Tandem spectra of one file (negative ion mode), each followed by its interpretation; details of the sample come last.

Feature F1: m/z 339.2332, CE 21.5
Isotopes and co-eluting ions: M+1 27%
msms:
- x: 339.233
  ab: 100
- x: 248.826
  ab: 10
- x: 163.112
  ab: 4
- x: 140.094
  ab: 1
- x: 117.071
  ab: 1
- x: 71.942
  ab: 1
Ion formula probably C23H31O2-. Elutes at 8.6 min.

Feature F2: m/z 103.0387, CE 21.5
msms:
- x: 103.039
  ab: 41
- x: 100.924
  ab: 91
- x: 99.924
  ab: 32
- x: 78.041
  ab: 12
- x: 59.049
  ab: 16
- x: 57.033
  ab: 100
Precursor loses CH2O2 to 57.033. The spectrum may be mixed. Elutes at 8.6 min.

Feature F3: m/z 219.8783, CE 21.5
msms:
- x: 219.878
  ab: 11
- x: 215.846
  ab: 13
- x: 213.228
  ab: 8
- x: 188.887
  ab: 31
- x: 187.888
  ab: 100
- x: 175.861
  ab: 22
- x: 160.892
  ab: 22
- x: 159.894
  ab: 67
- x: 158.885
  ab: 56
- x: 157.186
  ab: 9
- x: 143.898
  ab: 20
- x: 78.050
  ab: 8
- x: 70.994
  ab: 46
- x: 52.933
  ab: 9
Likely inorganic or metal-containing ion. Estimated probability 0.80. Elutes at 8.6 min.

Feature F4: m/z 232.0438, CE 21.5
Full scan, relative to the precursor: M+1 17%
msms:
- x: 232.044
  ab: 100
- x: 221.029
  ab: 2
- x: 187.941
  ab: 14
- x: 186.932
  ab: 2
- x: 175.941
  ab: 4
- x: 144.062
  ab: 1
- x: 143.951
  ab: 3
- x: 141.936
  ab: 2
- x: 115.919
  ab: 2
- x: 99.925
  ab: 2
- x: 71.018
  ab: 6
Likely inorganic or metal-containing ion. Estimated probability 0.80. Elutes at 8.7 min.

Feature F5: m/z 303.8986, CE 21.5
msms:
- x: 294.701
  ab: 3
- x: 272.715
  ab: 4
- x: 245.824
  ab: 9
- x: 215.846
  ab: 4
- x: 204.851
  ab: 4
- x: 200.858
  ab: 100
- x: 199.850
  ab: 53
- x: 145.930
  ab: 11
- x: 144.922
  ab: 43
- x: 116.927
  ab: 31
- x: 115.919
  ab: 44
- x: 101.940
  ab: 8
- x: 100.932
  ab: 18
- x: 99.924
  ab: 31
Likely inorganic or metal-containing ion. Estimated probability 0.80. Elutes at 8.6 min.

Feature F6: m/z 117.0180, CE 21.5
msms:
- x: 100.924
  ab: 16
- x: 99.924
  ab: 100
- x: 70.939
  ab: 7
Likely inorganic or metal-containing ion. This scan alone may not settle the call. Estimated probability 0.78. The spectrum may be mixed. Elutes at 8.6 min.

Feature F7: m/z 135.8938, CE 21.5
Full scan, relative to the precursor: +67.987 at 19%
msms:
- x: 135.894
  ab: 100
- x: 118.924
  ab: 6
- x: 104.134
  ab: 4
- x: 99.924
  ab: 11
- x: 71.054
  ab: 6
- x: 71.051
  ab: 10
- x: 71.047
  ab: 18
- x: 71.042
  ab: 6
Likely inorganic or metal-containing ion. This scan alone may not settle the call. Estimated probability 0.78. Elutes at 8.6 min.

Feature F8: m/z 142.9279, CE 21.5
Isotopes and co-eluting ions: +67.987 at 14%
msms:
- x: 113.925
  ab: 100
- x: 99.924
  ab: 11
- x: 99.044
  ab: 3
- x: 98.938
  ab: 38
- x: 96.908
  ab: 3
Likely inorganic or metal-containing ion. Estimated probability 0.80. Elutes at 8.7 min.

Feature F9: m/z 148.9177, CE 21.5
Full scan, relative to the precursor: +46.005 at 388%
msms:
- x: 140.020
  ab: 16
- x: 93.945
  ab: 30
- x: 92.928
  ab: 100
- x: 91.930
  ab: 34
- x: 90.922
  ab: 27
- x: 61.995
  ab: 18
Likely inorganic or metal-containing ion. Estimated probability 0.80. Elutes at 8.6 min.

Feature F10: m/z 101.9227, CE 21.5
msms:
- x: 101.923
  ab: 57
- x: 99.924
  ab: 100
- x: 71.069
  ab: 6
Likely inorganic or metal-containing ion. Estimated probability 0.65. The spectrum may be mixed. Elutes at 8.7 min.

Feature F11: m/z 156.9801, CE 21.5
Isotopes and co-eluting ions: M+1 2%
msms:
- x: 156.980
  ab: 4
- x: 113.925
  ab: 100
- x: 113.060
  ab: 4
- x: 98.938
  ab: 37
Likely inorganic or metal-containing ion. Estimated probability 0.80. Elutes at 8.7 min.

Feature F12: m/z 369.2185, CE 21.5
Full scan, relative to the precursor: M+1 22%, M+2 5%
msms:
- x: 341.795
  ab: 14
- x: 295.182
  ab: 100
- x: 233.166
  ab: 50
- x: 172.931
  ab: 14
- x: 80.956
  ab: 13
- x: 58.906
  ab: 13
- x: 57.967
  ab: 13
Ion formula probably C22H29N2O3-. This scan alone may not settle the call. Estimated probability 0.74. Elutes at 8.6 min.
Annotated peaks: 233.166 C14H21N2O- (loss of C8H8O2); 295.182 C19H23N2O- (loss of C3H6O2)

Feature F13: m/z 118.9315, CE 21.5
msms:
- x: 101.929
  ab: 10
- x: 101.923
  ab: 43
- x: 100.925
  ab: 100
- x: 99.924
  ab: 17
Likely inorganic or metal-containing ion. Estimated probability 0.80. The spectrum may be mixed. Elutes at 8.6 min.

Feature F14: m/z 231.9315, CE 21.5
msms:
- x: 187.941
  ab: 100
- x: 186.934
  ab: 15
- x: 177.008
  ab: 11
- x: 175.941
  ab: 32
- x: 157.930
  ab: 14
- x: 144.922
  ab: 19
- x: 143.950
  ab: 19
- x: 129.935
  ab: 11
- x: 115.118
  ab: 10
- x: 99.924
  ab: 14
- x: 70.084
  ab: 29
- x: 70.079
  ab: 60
Likely inorganic or metal-containing ion. Estimated probability 0.80. The spectrum may be mixed. Elutes at 8.7 min.

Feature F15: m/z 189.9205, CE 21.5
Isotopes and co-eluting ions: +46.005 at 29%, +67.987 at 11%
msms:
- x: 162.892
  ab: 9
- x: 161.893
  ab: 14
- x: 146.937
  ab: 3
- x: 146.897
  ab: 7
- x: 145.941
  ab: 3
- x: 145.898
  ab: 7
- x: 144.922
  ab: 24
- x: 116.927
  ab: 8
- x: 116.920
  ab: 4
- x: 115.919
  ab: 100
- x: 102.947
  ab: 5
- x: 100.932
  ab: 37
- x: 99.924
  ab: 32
Likely inorganic or metal-containing ion. Estimated probability 0.80. Elutes at 8.6 min.

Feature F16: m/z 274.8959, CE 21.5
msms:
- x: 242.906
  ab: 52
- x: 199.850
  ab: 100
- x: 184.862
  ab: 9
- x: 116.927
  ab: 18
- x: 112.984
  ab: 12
Likely inorganic or metal-containing ion. Estimated probability 0.80. Elutes at 8.6 min.

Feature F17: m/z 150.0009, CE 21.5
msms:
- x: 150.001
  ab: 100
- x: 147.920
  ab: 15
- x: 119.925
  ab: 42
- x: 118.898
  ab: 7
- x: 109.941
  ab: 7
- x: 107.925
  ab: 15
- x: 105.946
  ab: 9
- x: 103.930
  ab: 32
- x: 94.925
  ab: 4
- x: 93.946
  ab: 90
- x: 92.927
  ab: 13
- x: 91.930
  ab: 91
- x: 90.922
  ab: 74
Likely inorganic or metal-containing ion. Estimated probability 0.80. The spectrum may be mixed. Elutes at 8.7 min.

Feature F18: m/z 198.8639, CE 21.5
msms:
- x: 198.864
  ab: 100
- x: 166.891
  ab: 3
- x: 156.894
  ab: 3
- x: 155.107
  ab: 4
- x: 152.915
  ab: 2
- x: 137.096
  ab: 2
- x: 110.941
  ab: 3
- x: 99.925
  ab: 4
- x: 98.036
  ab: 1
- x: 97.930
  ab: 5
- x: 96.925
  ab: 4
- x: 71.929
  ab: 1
Likely inorganic or metal-containing ion. Estimated probability 0.80. Elutes at 8.6 min.

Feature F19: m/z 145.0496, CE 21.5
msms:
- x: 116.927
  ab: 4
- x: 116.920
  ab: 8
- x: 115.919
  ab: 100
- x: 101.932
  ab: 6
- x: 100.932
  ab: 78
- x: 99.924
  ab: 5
Likely inorganic or metal-containing ion. Estimated probability 0.80. The spectrum may be mixed. Elutes at 8.7 min.

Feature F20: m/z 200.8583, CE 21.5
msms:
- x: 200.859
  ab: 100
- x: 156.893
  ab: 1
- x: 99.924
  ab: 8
Likely inorganic or metal-containing ion. This scan alone may not settle the call. Estimated probability 0.78. Elutes at 8.6 min.

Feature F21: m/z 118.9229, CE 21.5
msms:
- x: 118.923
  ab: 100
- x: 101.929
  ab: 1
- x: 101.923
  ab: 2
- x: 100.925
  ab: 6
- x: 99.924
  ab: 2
Likely inorganic or metal-containing ion. Estimated probability 0.80. Elutes at 8.7 min.

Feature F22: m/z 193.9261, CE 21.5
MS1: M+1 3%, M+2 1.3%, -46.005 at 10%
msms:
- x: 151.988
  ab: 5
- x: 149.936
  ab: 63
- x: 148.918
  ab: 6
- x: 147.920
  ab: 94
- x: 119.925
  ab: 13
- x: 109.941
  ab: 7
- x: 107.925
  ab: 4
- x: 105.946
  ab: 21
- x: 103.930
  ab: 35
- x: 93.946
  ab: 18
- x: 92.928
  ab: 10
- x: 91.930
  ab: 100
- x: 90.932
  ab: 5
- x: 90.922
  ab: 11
Likely inorganic or metal-containing ion. Estimated probability 0.80. Elutes at 8.6 min.

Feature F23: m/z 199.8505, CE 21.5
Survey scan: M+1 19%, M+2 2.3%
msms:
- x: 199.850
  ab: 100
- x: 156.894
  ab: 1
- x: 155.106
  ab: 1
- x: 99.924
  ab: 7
Likely inorganic or metal-containing ion. Estimated probability 0.80. Elutes at 8.6 min.

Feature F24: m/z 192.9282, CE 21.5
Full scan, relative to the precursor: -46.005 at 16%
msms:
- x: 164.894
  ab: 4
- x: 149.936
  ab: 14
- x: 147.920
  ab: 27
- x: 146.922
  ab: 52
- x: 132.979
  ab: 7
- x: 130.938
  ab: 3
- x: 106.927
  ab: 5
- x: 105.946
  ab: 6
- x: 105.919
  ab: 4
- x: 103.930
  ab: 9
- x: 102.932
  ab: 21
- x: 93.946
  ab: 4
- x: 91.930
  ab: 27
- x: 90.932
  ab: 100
Likely inorganic or metal-containing ion. Estimated probability 0.80. Elutes at 8.6 min.

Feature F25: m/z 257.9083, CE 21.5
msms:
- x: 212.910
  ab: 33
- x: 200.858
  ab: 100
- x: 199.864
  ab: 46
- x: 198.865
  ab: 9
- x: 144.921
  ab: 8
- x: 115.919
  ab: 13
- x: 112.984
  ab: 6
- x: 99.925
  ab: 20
Likely inorganic or metal-containing ion. Estimated probability 0.80. Elutes at 8.6 min.

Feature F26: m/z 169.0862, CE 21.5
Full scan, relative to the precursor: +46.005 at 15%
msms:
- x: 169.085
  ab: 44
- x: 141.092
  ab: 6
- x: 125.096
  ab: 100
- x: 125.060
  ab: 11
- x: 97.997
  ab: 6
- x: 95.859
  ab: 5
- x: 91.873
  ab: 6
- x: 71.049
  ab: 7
Precursor loses CO2 to 125.096. Elutes at 8.6 min.

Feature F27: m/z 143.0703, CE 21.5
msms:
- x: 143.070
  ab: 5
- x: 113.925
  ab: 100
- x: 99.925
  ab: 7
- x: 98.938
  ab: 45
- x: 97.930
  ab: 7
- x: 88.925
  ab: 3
Likely inorganic or metal-containing ion. Estimated probability 0.80. The spectrum may be mixed. Elutes at 8.7 min.

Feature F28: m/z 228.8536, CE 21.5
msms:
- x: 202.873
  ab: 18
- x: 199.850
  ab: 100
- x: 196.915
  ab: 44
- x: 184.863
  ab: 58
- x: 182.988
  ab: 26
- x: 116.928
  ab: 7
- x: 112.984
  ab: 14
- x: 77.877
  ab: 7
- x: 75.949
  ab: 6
Likely inorganic or metal-containing ion. Estimated probability 0.80. The spectrum may be mixed. Elutes at 8.7 min.

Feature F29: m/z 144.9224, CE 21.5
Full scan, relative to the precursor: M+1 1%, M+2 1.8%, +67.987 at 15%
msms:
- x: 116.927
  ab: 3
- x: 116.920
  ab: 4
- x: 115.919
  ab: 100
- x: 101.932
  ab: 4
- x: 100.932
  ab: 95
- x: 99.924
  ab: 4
Likely inorganic or metal-containing ion. Estimated probability 0.80. Elutes at 8.7 min.

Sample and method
Species: Solanum lycopersicum
Mass spectrometer: Thermo Q Exactive Plus Orbitrap
Preparation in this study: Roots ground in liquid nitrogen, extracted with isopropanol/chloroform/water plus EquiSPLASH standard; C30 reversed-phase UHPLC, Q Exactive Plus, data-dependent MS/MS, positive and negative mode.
Treatment: control (no waterlogging)
Method: C30 reversed phase, negative mode
Strain: Moneymaker
Material: roots
Extract: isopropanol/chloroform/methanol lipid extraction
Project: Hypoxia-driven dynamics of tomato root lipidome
